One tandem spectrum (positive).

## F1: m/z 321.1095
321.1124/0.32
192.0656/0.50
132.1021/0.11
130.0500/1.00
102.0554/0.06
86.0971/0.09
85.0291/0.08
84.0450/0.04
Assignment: Small ions: 130.0500 C5H8NO3+, 102.0554 C4H8NO2+, 86.0971 C5H12N+, 85.0291 C4H5O2+. No confident formula. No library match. RT = 0.9 min

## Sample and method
Sample origin: Stachytarpheta cayennensis
Mass spectrometer: Q Exactive
Preparation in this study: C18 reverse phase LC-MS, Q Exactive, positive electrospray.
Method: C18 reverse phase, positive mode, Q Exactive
Latitude and longitude as deposited: 21.64 N, 158.06 W
Extract: methanol-water (4:1)
Material: plant
Title: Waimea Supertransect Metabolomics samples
